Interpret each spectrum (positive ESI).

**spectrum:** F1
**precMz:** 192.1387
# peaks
77.037(0.02)
79.052(0.07)
88.074(0.03)
101.095(0.02) <C6H13O+>
103.058(0.03)
105.068(0.30)
105.964(0.02)
106.072(0.02)
119.090(0.02)
122.096(0.44) <C8H12N+>
123.099(0.06)
124.084(0.01)
131.084(0.02)
150.936(0.02)
169.987(0.03)
188.107(0.03)
192.137(1.00) <C12H18NO+ (precursor)>
Ion C12H18NO+, likely [M+H]+ of C12H17NO; structure open. A better scan would help confirm this. It comes off at 3.1 min.
Possible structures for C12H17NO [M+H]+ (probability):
- 22% N-Phenethylisobutyramide, CC(C)C(=O)NCCc1ccccc1
- 12% C4 0 N-Acyl 2-phenylethylamine, CCCC(=O)NCCc1ccccc1
- 66% other

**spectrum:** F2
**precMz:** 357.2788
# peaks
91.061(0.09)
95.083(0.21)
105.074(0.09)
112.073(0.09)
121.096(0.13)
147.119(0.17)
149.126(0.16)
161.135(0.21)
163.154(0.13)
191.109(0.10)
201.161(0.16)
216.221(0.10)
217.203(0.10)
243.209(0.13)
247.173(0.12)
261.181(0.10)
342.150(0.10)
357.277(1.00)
Best ion formula, uncertain: C24H37O2+. A better scan would help confirm this. Some main peaks are unassigned, so the spectrum may be mixed. It comes off at 3.1 min.

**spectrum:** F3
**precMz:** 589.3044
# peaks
211.123(0.17) <C14H15N2+>
273.130(0.15) <C11H19N3O5+•>
299.138(0.32) <C17H19N2O3+>
316.146(0.17)
330.156(0.19) <C18H22N2O4+•>
332.174(0.20) <C21H22N3O+>
333.186(0.62) <C23H25O2+>
346.190(0.83) <C22H24N3O+>
347.195(0.30)
348.208(0.43)
404.185(0.17) <C25H26NO4+>
405.204(0.19) <C26H29O4+>
406.211(0.24) <C24H28N3O3+>
413.241(0.20) <C24H33N2O4+>
464.221(0.95) <C31H30NO3+>
465.225(0.66) <C28H33O6+>
466.225(0.21)
589.303(1.00) <C33H41N4O6+ (precursor)>
Ion C33H41N4O6+, likely [M+H]+ of C33H40N4O6; structure open. Likely class: Tetrapyrroles and derivatives. It comes off at 3.1 min.
Possible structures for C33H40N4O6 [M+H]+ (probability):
- 10% CC=C1C(=CC2=NC(=Cc3[nH]c(CC4NC(=O)C(CC)=C4C)c(C)c3CCC(=O)O)C(CCC(=O)O)=C2C)NC(=O)C1C (in silico)
- 90% other

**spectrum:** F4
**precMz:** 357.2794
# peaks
81.070(0.05) <C6H9+>
107.084(0.05)
121.098(0.05)
133.101(0.04) <C10H13+>
147.115(0.06)
159.118(0.05)
161.133(0.05) <C12H17+>
163.148(0.06) <C12H19+>
175.147(0.05) <C13H19+>
195.137(0.08) <C12H19O2+>
201.163(0.07) <C15H21+>
207.138(0.04) <C13H19O2+>
215.179(0.05) <C16H23+>
221.155(0.04)
247.173(0.09)
275.200(0.06) <C18H27O2+>
355.265(0.10)
357.279(1.00) <C24H37O2+ (precursor)>
Best ion formula, uncertain: C24H37O2+. It comes off at 3.1 min.

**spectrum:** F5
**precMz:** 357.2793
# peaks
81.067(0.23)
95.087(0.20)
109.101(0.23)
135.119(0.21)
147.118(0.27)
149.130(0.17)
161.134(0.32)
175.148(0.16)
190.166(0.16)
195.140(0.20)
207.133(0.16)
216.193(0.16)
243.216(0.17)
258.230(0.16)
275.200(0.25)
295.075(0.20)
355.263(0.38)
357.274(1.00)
Low-mass fragments fit 109.101 C8H13+. It comes off at 3.1 min.

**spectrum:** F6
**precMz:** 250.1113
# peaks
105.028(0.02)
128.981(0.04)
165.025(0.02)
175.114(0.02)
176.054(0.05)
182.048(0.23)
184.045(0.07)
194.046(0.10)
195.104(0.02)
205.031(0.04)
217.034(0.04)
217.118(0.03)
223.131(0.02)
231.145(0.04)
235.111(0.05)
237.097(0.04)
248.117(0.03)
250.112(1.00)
Composition C11H16N5S+; not identified further. A better scan would help confirm this. It comes off at 3.1 min.

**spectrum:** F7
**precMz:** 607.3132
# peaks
129.071(0.12)
148.076(0.49) <C9H10NO+>
166.088(1.00)
197.107(0.21) <C13H13N2+>
240.133(0.14) <C11H18N3O3+>
291.170(0.60) <C16H23N2O3+>
295.200(0.14) <C16H27N2O3+>
301.124(0.12) <C12H19N3O6+•>
341.156(0.20)
357.140(0.27) <C14H21N4O7+>
358.151(0.26) <C19H22N2O5+•>
462.204(0.19)
480.210(0.13) <C26H30N3O6+>
521.249(0.14) <C31H37O7+>
525.172(0.14)
531.252(0.15)
539.718(0.13)
607.311(0.38) <C33H43N4O7+ (precursor)>
Ion C33H43N4O7+, likely [M+H]+ of C33H42N4O7; structure open. Likely class: Tetrapyrroles and derivatives. A better scan would help confirm this. It comes off at 3.2 min.

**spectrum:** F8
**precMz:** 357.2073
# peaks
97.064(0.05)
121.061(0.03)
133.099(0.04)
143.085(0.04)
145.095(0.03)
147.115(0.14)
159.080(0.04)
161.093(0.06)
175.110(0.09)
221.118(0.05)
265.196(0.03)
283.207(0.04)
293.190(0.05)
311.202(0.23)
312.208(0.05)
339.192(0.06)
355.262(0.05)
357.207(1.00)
Composition C22H29O4+; not identified further. A better scan would help confirm this. It comes off at 3.2 min.

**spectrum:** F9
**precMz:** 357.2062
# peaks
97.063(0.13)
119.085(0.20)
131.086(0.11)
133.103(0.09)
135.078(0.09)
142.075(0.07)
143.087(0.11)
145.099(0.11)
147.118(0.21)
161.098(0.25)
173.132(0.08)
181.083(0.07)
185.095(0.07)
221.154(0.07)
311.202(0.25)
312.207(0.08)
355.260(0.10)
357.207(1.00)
Best ion formula, uncertain: C22H29O4+. It comes off at 3.2 min.

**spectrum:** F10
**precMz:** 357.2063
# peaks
97.064(0.38) <C6H9O+>
105.070(0.11) <C8H9+>
109.064(0.49) <C7H9O+>
109.100(0.10) <C8H13+>
119.086(0.11) <C9H11+>
123.079(0.19)
133.100(0.12)
147.114(0.10)
159.116(0.14) <C12H15+>
171.116(0.14) <C13H15+>
173.133(0.10)
177.128(0.12)
267.175(0.11) <C19H23O+>
295.206(0.36) <C21H27O+>
296.209(0.10)
313.216(1.00) <C21H29O2+>
314.218(0.19)
341.213(0.22)
Ion C22H29O4+, likely [M+H]+ of C22H28O4; structure open. Likely class: Steroids and steroid derivatives. It comes off at 3.2 min.

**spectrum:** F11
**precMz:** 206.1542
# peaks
79.053(0.01)
85.063(0.02)
91.054(0.06) <C7H7+>
96.046(0.01)
103.056(0.01)
105.069(0.22) <C8H9+>
106.078(0.01)
120.079(0.01)
122.097(0.10)
123.098(0.02)
129.069(0.01)
147.994(0.01)
166.081(0.01)
176.170(0.01)
185.050(0.01)
206.154(1.00) <C13H20NO+ (precursor)>
Composition C13H20NO+; not identified further. A better scan would help confirm this. It comes off at 3.3 min.

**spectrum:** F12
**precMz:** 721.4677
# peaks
97.065(0.08) <C6H9O+>
137.107(0.05)
173.138(0.07)
187.152(0.05)
217.153(0.07)
235.172(0.05)
252.186(0.06)
269.192(0.15)
297.216(0.11)
325.131(0.05)
343.229(0.19)
344.231(0.07)
361.237(1.00) <C22H33O4+>
361.280(0.05)
362.240(0.35)
363.251(0.08) <C22H35O4+>
427.182(0.05)
473.166(0.06)
Composition C44H65O8+; not identified further. A better scan would help confirm this. It comes off at 3.3 min.

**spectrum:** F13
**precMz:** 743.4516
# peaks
91.054(0.11) <C7H7+>
134.052(0.08)
137.002(0.08)
220.974(0.12)
244.195(0.08)
270.191(0.07)
289.082(0.10) <C17H14NaO3+>
356.064(0.08)
383.222(1.00) <C24H31O4+>
384.219(0.08)
385.234(0.79)
386.052(0.09)
417.890(0.09)
449.691(0.08)
482.158(0.08)
546.241(0.09)
607.341(0.08)
681.425(0.08)
Best ion formula, uncertain: C44H64NaO8+. Another ion of the same compound would help confirm this. It comes off at 3.4 min.

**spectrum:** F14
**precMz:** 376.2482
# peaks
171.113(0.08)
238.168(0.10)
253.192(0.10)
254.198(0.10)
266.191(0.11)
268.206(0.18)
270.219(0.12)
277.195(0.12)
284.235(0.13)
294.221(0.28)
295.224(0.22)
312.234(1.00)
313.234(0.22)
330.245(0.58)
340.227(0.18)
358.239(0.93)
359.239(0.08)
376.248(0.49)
Best ion formula, uncertain: C22H34NO4+. A better scan would help confirm this. It comes off at 3.4 min.

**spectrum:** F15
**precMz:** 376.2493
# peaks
171.115(0.11)
211.150(0.12)
253.194(0.15) <C19H25+>
266.195(0.11)
268.204(0.14) <C19H26N+>
270.220(0.19) <C19H28N+>
284.192(0.11)
284.238(0.15)
294.223(0.29)
295.227(0.17) <C18H31O3+>
312.233(0.94) <C21H30NO+>
313.237(0.18)
330.243(0.86) <C21H32NO2+>
331.251(0.24) <C21H33NO2+•>
340.229(0.21)
358.238(1.00) <C22H32NO3+>
359.250(0.14)
376.254(0.38)
Best ion formula, uncertain: C22H34NO4+. It comes off at 3.4 min.

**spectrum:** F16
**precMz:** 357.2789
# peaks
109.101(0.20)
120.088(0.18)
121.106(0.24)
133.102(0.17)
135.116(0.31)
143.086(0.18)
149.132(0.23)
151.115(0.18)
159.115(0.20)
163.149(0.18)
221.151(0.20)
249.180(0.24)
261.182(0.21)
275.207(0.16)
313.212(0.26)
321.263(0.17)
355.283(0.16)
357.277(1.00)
Composition C24H37O2+; not identified further. A better scan would help confirm this. It comes off at 3.4 min.

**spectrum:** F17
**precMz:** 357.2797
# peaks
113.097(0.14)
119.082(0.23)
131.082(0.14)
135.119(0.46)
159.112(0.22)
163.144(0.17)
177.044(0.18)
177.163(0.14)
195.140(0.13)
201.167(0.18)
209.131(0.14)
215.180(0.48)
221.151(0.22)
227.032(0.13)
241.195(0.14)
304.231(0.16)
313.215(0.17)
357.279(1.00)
Best ion formula, uncertain: C24H37O2+. Some main peaks are unassigned, so the spectrum may be mixed. It comes off at 3.5 min.

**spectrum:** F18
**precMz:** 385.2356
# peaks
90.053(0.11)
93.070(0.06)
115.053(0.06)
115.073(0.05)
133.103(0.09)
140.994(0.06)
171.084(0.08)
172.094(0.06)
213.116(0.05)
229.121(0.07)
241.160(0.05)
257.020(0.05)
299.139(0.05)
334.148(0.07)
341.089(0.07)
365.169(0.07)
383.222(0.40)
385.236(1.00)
Best ion formula, uncertain: C24H33O4+. A better scan would help confirm this. It comes off at 3.5 min.

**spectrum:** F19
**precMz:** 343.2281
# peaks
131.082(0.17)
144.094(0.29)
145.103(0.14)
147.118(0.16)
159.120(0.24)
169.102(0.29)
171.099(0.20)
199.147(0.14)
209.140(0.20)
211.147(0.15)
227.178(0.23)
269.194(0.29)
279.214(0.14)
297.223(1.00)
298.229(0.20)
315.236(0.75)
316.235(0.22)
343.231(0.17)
Precursor loses CH2O2 to 297.223. It comes off at 3.6 min.

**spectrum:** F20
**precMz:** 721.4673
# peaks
119.085(0.08) <C9H11+>
131.084(0.07) <C10H11+>
133.099(0.09)
145.101(0.12) <C11H13+>
159.118(0.07)
171.117(0.15) <C13H15+>
187.147(0.07) <C14H19+>
227.180(0.15) <C17H23+>
253.197(0.10)
279.210(0.09) <C21H27+>
297.222(0.51) <C21H29O+>
298.223(0.10)
315.231(0.57) <C21H31O2+>
343.227(0.62) <C22H31O3+>
344.234(0.29) <C22H32O3+•>
361.237(1.00) <C22H33O4+>
362.237(0.12)
363.253(0.09) <C22H35O4+>
Best ion formula, uncertain: C44H65O8+. It comes off at 3.6 min.

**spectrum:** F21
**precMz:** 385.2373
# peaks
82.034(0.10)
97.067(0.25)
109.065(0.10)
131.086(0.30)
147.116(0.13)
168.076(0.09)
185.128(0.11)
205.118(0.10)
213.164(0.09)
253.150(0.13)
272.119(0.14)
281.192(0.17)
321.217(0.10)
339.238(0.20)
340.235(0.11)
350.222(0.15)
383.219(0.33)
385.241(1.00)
Low-mass fragments fit 147.116 C11H15+. It comes off at 3.6 min.

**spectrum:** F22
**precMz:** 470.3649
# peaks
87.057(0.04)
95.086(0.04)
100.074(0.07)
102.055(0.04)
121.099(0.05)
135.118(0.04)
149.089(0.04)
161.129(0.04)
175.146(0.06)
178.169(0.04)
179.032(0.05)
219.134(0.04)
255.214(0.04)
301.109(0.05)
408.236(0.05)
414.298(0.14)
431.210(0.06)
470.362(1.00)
Best ion formula, uncertain: C30H48NO3+. A better scan would help confirm this. It comes off at 3.6 min.

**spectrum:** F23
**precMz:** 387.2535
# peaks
97.063(0.07)
109.064(0.08) <C7H9O+>
123.080(0.04) <C8H11O+>
145.100(0.04) <C11H13+>
177.128(0.04)
185.132(0.03)
199.148(0.04) <C15H19+>
227.144(0.03)
245.155(0.05)
305.229(0.03)
323.237(0.57) <C23H31O+>
324.241(0.13)
333.224(0.10)
351.232(0.34) <C24H31O2+>
352.236(0.06)
369.243(1.00) <C24H33O3+>
370.247(0.25)
387.254(0.37) <C24H35O4+ (precursor)>
[M+H]+ of C24H34O4; a weak lead is 3,12-Dioxochol-4-en-24-oic Acid, CC(CCC(=O)O)C1CCC2C3CCC4=CC(=O)CCC4(C)C3CC(=O)C12C or something close to it. Likely class: Steroids and steroid derivatives. It comes off at 3.6 min.
Possible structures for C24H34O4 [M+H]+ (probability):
- 40% 3,12-Dioxochol-4-en-24-oic Acid, CC(CCC(=O)O)C1CCC2C3CCC4=CC(=O)CCC4(C)C3CC(=O)C12C
- 3% CC12CCC(=O)C=C1CCC1C2CCC2(C)C1C1CCC1C2(O)CCC(=O)O
- 57% other

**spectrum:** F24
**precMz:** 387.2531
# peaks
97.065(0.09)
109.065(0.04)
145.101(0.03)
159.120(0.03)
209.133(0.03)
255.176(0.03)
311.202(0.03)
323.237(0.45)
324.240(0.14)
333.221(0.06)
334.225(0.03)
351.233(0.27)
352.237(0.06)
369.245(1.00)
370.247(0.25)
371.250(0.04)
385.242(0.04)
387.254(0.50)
Composition C24H35O4+; not identified further. A better scan would help confirm this. It comes off at 3.6 min.

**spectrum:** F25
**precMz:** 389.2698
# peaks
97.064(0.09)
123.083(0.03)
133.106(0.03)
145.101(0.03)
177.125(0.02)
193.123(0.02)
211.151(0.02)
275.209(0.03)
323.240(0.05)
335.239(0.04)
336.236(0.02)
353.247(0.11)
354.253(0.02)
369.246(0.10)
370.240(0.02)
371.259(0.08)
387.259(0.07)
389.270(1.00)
Best ion formula, uncertain: C24H37O4+. It comes off at 3.7 min.

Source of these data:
Organism: Homo sapiens
Mass spectrometer: maXis
Study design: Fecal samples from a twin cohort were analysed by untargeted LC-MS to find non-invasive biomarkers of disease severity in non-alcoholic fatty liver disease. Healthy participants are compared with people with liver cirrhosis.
This injection: method: reverse phase C18, ESI positive, maXis II; clinical group: healthy; extract: methanol-water (1:1); material: feces
Project: twin study
